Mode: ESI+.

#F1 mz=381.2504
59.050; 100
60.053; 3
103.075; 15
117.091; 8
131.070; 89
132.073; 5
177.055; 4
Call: Ion C18H37O8+, likely [M+H]+ of C18H36O8; structure open. This scan alone may not settle the call. Confidence 0.77. Eluted at 3.3 min.
Annotated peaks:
- m/z 59.050 C3H7O+
- m/z 103.075 C5H11O2+
- m/z 117.091 C6H13O2+
- m/z 131.070 C6H11O3+
Candidates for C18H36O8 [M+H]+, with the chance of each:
- CC(O)COC(C)COC(C)COC(C)COC(C)COC(C)C(=O)O (in silico): 13%
- CC(O)COC(C)COC(C)COC(C)C(=O)OC(C)COC(C)CO: 3%
- not listed: 84%

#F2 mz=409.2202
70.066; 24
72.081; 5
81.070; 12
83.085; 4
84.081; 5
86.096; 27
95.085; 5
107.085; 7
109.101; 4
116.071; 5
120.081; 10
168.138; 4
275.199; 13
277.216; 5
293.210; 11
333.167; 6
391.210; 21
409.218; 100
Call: Precursor loses H2O to 391.210. By mass alone: 120.081 C8H10N+, 116.071 C5H10NO2+, 109.101 C8H13+, 107.085 C8H11+, 95.085 C7H11+, 86.096 C5H12N+, 84.081 C5H10N+, 83.085 C6H11+, 81.070 C6H9+, 72.081 C4H10N+, 70.066 C4H8N+. Commonly read as 120.081 (phenylalanine immonium), 86.096 (leucine or isoleucine immonium), 84.081 (lysine or pipecolate immonium), though other structures fit. Ranked ion formulas (unconfirmed): C21H30N4NaO3+ (score 0.08, explains 96%). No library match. Eluted at 3.3 min.

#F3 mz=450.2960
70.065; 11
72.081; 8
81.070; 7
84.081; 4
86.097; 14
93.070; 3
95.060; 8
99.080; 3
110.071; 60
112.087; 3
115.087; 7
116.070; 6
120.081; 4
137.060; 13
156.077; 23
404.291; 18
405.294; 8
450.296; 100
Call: Tentative composition C24H40N3O5+. Confidence 0.58. Eluted at 3.3 min.
Annotated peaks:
- m/z 70.065 C4H8N+
- m/z 72.081 C4H10N+
- m/z 81.070 C6H9+
- m/z 84.081 C5H10N+
- m/z 86.097 C5H12N+
- m/z 93.070 C7H9+
- m/z 95.060 C5H7N2+
- m/z 99.080 C6H11O+
- m/z 110.071 C5H8N3+
- m/z 112.087 C5H10N3+
- m/z 115.087 C5H11N2O+
- m/z 116.070 C5H10NO2+
- m/z 120.081 C8H10N+
- m/z 137.060 C8H9O2+
- m/z 156.077 C6H10N3O2+
- m/z 404.291 C23H38N3O3+
- m/z 450.296 C24H40N3O5+ precursor

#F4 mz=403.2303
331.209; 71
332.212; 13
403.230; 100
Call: Ion C18H36NaO8+, likely [M+Na]+ of C18H36O8; structure open. This scan alone may not settle the call. Confidence 0.79. Eluted at 3.3 min.
Annotated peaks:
- m/z 331.209 C15H32NaO6+
- m/z 403.230 C18H36NaO8+ precursor
Candidates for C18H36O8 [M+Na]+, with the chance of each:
- CC(O)COC(C)COC(C)COC(C)COC(C)COCCC(=O)O: 23%
- CCC(C)COCCOCCOCCOCCOCCOCCC(=O)O: 9%
- not listed: 68%

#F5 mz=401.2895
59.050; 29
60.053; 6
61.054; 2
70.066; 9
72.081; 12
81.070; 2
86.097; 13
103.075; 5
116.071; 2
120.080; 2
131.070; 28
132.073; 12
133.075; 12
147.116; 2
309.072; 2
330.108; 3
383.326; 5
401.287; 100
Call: By mass alone: 120.080 C8H10N+, 116.071 C5H10NO2+, 86.097 C5H12N+, 81.070 C6H9+, 72.081 C4H10N+, 70.066 C4H8N+, 59.050 C3H7O+. Commonly read as 86.097 (leucine or isoleucine immonium), 70.066 (proline immonium), though other structures fit. No formula scored well. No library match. Eluted at 3.3 min.

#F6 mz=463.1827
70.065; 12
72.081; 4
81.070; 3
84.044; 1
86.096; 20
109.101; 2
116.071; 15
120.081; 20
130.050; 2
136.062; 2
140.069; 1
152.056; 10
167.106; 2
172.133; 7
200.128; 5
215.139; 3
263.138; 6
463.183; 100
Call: Likely Diferuloyl putrescine, COc1cc(C=CC(=O)NCCCCNC(=O)C=Cc2ccc(O)c(OC)c2)ccc1O (C24H28N2O6, [M+Na]+). Class: Cinnamic acids and derivatives. This ion alone may not settle the call. Confidence 0.86. Eluted at 3.3 min.
Annotated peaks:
- m/z 70.065 C4H8N+
- m/z 72.081 C4H10N+
- m/z 81.070 C6H9+
- m/z 84.044 C4H6NO+
- m/z 86.096 C5H12N+
- m/z 109.101 C8H13+
- m/z 116.071 C5H10NO2+
- m/z 120.081 C8H10N+
- m/z 130.050 C5H8NO3+
- m/z 140.069 C5H11NNaO2+
- m/z 152.056 C4H10NO5+
- m/z 167.106 C10H15O2+
- m/z 172.133 C9H18NO2+
- m/z 200.128 C10H18NO3+
- m/z 215.139 C10H19N2O3+
- m/z 263.138 C14H19N2O3+ from *NCCCCNC(=O)C=Cc1ccc(O)c(OC)c1
- m/z 463.183 C24H28N2NaO6+ precursor

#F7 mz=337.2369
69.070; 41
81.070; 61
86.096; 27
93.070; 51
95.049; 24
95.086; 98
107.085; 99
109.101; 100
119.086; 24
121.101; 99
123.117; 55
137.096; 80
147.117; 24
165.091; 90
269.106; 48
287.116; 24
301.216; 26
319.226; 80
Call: Precursor loses H2O to 319.226, 2 H2O to 301.216. By mass alone: 147.117 C11H15+, 123.117 C9H15+, 121.101 C9H13+, 119.086 C9H11+, 109.101 C8H13+, 107.085 C8H11+, 95.086 C7H11+, 93.070 C7H9+, 86.096 C5H12N+, 81.070 C6H9+, 69.070 C5H9+. Commonly read as 86.096 (leucine or isoleucine immonium), though other structures fit. No formula scored well. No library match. Eluted at 3.3 min.

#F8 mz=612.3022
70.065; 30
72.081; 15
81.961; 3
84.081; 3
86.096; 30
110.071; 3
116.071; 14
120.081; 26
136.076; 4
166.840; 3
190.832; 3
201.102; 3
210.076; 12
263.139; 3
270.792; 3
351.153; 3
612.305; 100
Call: Ion C34H43N3NaO6+, likely [M+Na]+ of C34H43N3O6; structure open. This ion alone may not settle the call. Confidence 0.82. Eluted at 3.3 min.
Annotated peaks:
- m/z 70.065 C4H8N+
- m/z 72.081 C4H10N+
- m/z 84.081 C5H10N+
- m/z 86.096 C5H12N+
- m/z 110.071 C5H8N3+
- m/z 116.071 C5H10NO2+
- m/z 120.081 C8H10N+
- m/z 136.076 C8H10NO+
- m/z 201.102 C12H13N2O+
- m/z 210.076 C10H12NO4+
- m/z 612.305 C34H43N3NaO6+ precursor

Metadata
Source: Mus musculus
Instrument: Q Exactive
Study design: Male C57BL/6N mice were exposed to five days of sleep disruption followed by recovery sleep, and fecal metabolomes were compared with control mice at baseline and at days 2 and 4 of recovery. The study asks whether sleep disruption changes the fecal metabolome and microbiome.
Material: feces
Strain: C57BL/6N
Method: C18 UHPLC, Q Exactive, positive mode
Study: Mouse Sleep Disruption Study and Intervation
